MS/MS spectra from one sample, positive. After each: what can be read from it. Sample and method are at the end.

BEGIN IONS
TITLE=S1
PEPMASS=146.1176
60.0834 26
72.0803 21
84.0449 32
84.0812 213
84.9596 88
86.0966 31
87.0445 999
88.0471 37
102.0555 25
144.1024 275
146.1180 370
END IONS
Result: [M]+ of C7H16NO2; best candidate, uncertain: Acetylcholine, CC(=O)OCC[N+](C)(C)C. Estimated probability 0.57. Retention 15 s.
Ranked candidates for C7H16NO2 [M]+: Acetylcholine, CC(=O)OCC[N+](C)(C)C: 57% | Deoxycarnitine, C[N+](C)(C)CCCC(=O)O: 9% | something else: 34%
Peak formulas, by exact mass: 146.1180: C7H16NO2+ (precursor) | 87.0445: C4H7O2+ (C3H9N lost) | 84.0812: C5H10N+ (C2H6O2 lost)

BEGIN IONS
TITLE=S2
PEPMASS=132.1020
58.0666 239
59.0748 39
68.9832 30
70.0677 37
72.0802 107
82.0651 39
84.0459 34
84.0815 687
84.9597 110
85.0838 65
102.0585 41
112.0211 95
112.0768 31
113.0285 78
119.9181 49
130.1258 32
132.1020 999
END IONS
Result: Likely formula C6H13NO2 ([M+H]+, ion C6H14NO2+). This scan alone may not settle the call. Estimated probability 0.79. Retention 16 s.
Peak formulas, by exact mass: 132.1020: C6H14NO2+ (precursor) | 84.0815: C5H10N+ (CH4O2 lost) | 82.0651: C5H8N+ (CH6O2 lost) | 72.0802: C4H10N+ (C2H4O2 lost)

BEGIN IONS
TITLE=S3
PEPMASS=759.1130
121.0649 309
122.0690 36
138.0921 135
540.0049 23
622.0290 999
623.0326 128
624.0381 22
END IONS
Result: By mass alone: 138.0921 C8H12NO+, 121.0649 C8H9O+. No confident formula. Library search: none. Retention 22 s.

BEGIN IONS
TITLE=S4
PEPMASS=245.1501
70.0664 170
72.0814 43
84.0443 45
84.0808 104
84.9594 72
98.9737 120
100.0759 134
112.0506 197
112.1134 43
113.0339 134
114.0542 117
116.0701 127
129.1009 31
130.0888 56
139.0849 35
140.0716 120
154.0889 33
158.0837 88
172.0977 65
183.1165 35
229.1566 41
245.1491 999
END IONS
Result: Ion formula C11H21N2O4+; adduct and structure open. This scan alone may not settle the call. Retention 23 s.

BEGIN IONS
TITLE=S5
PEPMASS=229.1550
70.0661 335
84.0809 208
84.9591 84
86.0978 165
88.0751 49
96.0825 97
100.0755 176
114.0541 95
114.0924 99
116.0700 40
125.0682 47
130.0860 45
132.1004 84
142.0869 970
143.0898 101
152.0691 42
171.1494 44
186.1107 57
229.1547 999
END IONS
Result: Tentative composition C11H21N2O3+. This scan alone may not settle the call. Estimated probability 0.89. Retention 28 s.
Ranked candidates: Tmap, CC(C(=O)N1CCCC1C(=O)[O-])[N+](C)(C)C as [M]+: 30% | C[N+](C)(C)CCC(=O)N1CCCC1C(=O)O as [M]+ (in silico): 4% | something else: 66%
Peak formulas, by exact mass: 229.1547: C11H21N2O3+ (precursor) | 171.1494: C9H19N2O+ (C2H2O2 lost) | 142.0869: C7H12NO2+ (C4H9NO lost) | 130.0860: C6H12NO2+ (C5H9NO lost) | 116.0700: C5H10NO2+ | 114.0924: C6H12NO+ | 114.0541: C5H8NO2+ | 100.0755: C5H10NO+ | 88.0751: C4H10NO+ | 84.0809: C5H10N+ | 70.0661: C4H8N+

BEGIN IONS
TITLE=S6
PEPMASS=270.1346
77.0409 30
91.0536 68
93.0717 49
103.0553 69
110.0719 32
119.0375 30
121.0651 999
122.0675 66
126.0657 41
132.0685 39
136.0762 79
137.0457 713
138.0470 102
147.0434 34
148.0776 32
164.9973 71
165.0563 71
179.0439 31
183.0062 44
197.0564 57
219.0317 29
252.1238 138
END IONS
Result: Neutral losses: H2O to 252.1238. By mass alone: 137.0457 C5H5N4O+, 136.0762 C8H10NO+, 121.0651 C8H9O+. Ranked ion formulas (unconfirmed): C14H16N5O+ (55% of fragment height). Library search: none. Retention 38 s.

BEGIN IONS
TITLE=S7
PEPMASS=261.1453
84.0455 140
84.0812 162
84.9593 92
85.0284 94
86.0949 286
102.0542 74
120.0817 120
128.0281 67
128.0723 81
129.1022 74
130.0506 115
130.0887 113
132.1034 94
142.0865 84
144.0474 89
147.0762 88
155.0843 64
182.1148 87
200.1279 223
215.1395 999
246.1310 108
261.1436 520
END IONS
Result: Likely formula C11H20N2O5 ([M+H]+, ion C11H21N2O5+). Estimated probability 0.77. Retention 39 s.
Peak formulas, by exact mass: 261.1436: C11H21N2O5+ (precursor) | 215.1395: C10H19N2O3+ (CH2O2 lost) | 200.1279: C10H18NO3+ (CH3NO2 lost) | 147.0762: C5H11N2O3+ | 142.0865: C7H12NO2+ | 130.0506: C5H8NO3+ | 129.1022: C6H13N2O+ | 120.0817: C8H10N+ | 102.0542: C4H8NO2+ | 85.0284: C4H5O2+ | 84.0812: C5H10N+

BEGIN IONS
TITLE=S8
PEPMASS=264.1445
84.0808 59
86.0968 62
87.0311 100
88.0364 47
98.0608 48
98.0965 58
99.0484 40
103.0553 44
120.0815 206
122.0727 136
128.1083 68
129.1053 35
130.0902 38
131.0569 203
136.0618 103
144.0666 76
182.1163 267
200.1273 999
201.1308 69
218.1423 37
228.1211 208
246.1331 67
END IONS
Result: Ion formula C11H22NO6+; adduct and structure open. This scan alone may not settle the call. Retention 53 s.

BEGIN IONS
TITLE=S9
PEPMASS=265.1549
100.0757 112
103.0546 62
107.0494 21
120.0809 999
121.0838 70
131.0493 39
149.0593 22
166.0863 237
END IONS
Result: [M+H]+ of C14H20N2O3; a weak lead is 2-(5-aminopentanoylamino)-3-phenylpropanoic acid, NCCCCC(=O)NC(Cc1ccccc1)C(=O)O or something close to it. Class: Carboxylic acids and derivatives. Estimated probability 0.52. Retention 74 s.
Ranked candidates for C14H20N2O3 [M+H]+: 2-(5-aminopentanoylamino)-3-phenylpropanoic acid, NCCCCC(=O)NC(Cc1ccccc1)C(=O)O: 24% | 2-(4-aminopentanoylamino)-3-phenylpropanoic acid, CC(N)CCC(=O)NC(Cc1ccccc1)C(=O)O: 11% | 2-[(4-amino-2-methylbutanoyl)amino]-3-phenylpropanoic acid, CC(CCN)C(=O)NC(Cc1ccccc1)C(=O)O: 4% | something else: 61%
Peak formulas, by exact mass: 166.0863: C9H12NO2+ (C5H9NO lost) | 120.0809: C8H10N+ | 103.0546: C8H7+ | 100.0757: C5H10NO+

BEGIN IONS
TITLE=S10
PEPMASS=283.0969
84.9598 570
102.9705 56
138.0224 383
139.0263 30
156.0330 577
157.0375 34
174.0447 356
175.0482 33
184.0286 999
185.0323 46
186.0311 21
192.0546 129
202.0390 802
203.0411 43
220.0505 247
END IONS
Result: Likely calcium adduct ion: CaC11H19N2O4+. Estimated probability 0.78. Retention 80 s.

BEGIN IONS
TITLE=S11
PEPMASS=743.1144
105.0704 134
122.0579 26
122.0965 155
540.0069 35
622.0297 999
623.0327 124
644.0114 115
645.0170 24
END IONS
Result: By mass alone: 122.0965 C8H12N+, 105.0704 C8H9+. No confident formula. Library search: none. Retention 92 s.

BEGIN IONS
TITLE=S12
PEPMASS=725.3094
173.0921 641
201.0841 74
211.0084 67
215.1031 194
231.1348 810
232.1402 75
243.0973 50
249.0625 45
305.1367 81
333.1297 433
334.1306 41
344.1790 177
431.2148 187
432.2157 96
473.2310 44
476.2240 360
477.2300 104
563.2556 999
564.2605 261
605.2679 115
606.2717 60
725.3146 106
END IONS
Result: Tentative composition C29H49N4O17+. Estimated probability 0.71. Retention 167 s.
Peak formulas, by exact mass: 725.3146: C29H49N4O17+ (precursor) | 606.2717: C22H44N3O16+ | 476.2240: C20H34N3O10+ | 431.2148: C18H31N4O8+ | 333.1297: C13H21N2O8+ | 249.0625: C10H9N4O4+ | 243.0973: C10H15N2O5+ | 231.1348: C10H19N2O4+ | 215.1031: C9H15N2O4+ | 211.0084: C5H7O9+ | 173.0921: C7H13N2O3+

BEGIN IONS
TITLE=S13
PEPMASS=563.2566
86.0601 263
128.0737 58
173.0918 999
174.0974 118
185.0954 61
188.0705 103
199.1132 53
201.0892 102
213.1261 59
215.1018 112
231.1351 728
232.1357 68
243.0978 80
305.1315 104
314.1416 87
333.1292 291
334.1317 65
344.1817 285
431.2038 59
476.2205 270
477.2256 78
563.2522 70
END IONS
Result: Tentative composition C23H39N4O12+. Estimated probability 0.62. Retention 172 s.
Peak formulas, by exact mass: 563.2522: C23H39N4O12+ (precursor) | 431.2038: C19H31N2O9+ | 344.1817: C15H26N3O6+ | 333.1292: C13H21N2O8+ | 305.1315: C7H21N4O9+ | 243.0978: C10H15N2O5+ | 231.1351: C10H19N2O4+ | 201.0892: C11H11N3O+• | 188.0705: C11H10NO2+ | 185.0954: C13H13O+ | 173.0918: C7H13N2O3+ | 86.0601: C4H8NO+

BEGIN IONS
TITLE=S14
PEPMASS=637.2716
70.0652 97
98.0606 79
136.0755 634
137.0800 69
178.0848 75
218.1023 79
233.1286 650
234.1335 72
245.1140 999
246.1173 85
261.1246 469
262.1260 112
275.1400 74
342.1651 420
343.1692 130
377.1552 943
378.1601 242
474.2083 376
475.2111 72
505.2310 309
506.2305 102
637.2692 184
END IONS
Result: Likely formula C29H40N4O12 ([M+H]+, ion C29H41N4O12+). Class: Carboxylic acids and derivatives. Estimated probability 0.74. Retention 173 s.
Peak formulas, by exact mass: 637.2692: C29H41N4O12+ (precursor) | 506.2305: C28H32N3O6+ | 505.2310: C24H33N4O8+ | 474.2083: C20H32N3O10+ | 377.1552: C15H25N2O9+ | 342.1651: C15H24N3O6+ | 275.1400: C15H19N2O3+ | 261.1246: C14H17N2O3+ | 245.1140: C10H17N2O5+ | 233.1286: C13H17N2O2+ | 218.1023: C9H16NO5+ | 136.0755: C8H10NO+ | 98.0606: C5H8NO+ | 70.0652: C4H8N+

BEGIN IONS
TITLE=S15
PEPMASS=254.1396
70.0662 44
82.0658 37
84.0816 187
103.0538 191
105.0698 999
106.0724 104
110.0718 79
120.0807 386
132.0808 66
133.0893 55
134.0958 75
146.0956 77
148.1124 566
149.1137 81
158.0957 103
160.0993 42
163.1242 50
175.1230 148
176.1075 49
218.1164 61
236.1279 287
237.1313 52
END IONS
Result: Likely formula C13H19NO4 ([M+H]+, ion C13H20NO4+). Estimated probability 0.84. Retention 174 s.
Peak formulas, by exact mass: 236.1279: C13H18NO3+ (H2O lost) | 176.1075: C11H14NO+ (C2H6O3 lost) | 158.0957: C11H12N+ (C2H8O4 lost) | 148.1124: C10H14N+ | 146.0956: C10H12N+ | 134.0958: C9H12N+ | 132.0808: C9H10N+ | 120.0807: C8H10N+ | 105.0698: C8H9+ | 103.0538: C8H7+ | 84.0816: C5H10N+ | 70.0662: C4H8N+

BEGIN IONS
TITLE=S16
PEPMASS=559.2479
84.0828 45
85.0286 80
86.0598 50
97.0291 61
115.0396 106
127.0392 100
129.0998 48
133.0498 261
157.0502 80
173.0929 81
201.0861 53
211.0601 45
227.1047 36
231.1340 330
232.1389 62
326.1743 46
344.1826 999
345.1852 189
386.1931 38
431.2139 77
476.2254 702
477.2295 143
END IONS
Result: By mass alone: 133.0498 C5H9O4+, 127.0392 C6H7O3+, 115.0396 C5H7O3+, 97.0291 C5H5O2+, 85.0286 C4H5O2+. No confident formula. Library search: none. Retention 176 s.

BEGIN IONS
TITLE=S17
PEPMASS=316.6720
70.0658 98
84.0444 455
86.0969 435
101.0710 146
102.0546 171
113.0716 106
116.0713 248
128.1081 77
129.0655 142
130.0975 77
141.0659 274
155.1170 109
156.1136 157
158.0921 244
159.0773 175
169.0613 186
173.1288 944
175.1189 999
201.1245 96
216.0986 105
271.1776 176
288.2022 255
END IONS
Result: By mass alone: 116.0713 C5H10NO2+, 113.0716 C5H9N2O+, 102.0546 C4H8NO2+, 101.0710 C4H9N2O+, 86.0969 C5H12N+, 84.0444 C4H6NO+, 70.0658 C4H8N+. No confident formula. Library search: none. Retention 176 s.

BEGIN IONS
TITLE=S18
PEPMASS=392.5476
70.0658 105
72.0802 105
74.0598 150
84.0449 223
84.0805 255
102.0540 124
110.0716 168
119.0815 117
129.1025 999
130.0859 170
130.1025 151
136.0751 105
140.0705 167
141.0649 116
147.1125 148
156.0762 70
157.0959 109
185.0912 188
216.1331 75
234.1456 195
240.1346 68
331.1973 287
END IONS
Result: By mass alone: 147.1125 C6H15N2O2+, 140.0705 C7H10NO2+, 129.1025 C6H13N2O+, 119.0815 C4H11N2O2+, 110.0716 C5H8N3+, 84.0805 C5H10N+, 84.0449 C4H6NO+, 74.0598 C3H8NO+, 70.0658 C4H8N+. No confident formula. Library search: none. Retention 176 s.

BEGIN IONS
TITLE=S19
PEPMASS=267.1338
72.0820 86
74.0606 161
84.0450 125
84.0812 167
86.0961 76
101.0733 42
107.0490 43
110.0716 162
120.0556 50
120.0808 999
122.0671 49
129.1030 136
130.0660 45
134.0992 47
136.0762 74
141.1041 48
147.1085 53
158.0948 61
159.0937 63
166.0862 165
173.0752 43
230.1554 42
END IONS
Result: [M+H]+ of C13H18N2O4; a weak lead is H-Thr-Phe-OH, CC(O)C(N)C(=O)NC(Cc1ccccc1)C(=O)O or something close to it. Class: Carboxylic acids and derivatives. Estimated probability 0.56. Retention 178 s.
Ranked candidates for C13H18N2O4 [M+H]+: H-Thr-Phe-OH, CC(O)C(N)C(=O)NC(Cc1ccccc1)C(=O)O: 20% | something else: 80%
Peak formulas, by exact mass: 166.0862: C9H12NO2+ | 136.0762: C8H10NO+ | 130.0660: C9H8N+ | 129.1030: C6H13N2O+ | 120.0808: C8H10N+ | 107.0490: C7H7O+ | 86.0961: C5H12N+ | 84.0812: C5H10N+ | 84.0450: C4H6NO+ | 74.0606: C3H8NO+

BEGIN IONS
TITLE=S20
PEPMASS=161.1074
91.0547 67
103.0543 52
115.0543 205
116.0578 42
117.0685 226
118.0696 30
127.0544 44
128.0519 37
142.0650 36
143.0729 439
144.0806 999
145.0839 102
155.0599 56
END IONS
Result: Likely Tryptamine, NCCc1c[nH]c2ccccc12 (C10H12N2, [M+H]+). Estimated probability 0.83. Retention 181 s.
Ranked candidates for C10H12N2 [M+H]+: Tryptamine, NCCc1c[nH]c2ccccc12: 83% | something else: 17%
Peak formulas, by exact mass: 144.0806: C10H10N+ (NH3 lost) | 143.0729: C10H9N+• | 115.0543: C9H7+ (CH6N2 lost) | 103.0543: C8H7+ (C2H6N2 lost) | 91.0547: C7H7+ (C3H6N2 lost)

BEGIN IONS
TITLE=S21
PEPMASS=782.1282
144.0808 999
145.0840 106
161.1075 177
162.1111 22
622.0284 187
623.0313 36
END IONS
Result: By mass alone: 161.1075 C10H13N2+, 144.0808 C10H10N+. No confident formula. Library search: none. Retention 182 s.

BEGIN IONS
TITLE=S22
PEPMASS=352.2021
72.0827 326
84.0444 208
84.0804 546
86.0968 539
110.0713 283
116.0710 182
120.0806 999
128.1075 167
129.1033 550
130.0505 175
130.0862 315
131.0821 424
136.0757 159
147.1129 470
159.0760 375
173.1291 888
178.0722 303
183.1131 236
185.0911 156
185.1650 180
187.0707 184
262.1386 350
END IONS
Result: By mass alone: 173.1291 C8H17N2O2+, 159.0760 C6H11N2O3+, 147.1129 C6H15N2O2+, 136.0757 C8H10NO+, 131.0821 C5H11N2O2+, 130.0862 C6H12NO2+, 130.0505 C5H8NO3+, 128.1075 C7H14NO+, 120.0806 C8H10N+, 116.0710 C5H10NO2+, 110.0713 C5H8N3+, 86.0968 C5H12N+, 84.0804 C5H10N+, 84.0444 C4H6NO+. No confident formula. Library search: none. Retention 183 s.

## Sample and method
Organism: Acinonyx jubatus
Mass spectrometer: maXis
Preparation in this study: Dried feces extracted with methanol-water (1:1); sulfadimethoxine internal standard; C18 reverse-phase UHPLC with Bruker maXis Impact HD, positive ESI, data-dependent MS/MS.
Method: C18 positive ESI maXis
Health: healthy
Material: feces
Study: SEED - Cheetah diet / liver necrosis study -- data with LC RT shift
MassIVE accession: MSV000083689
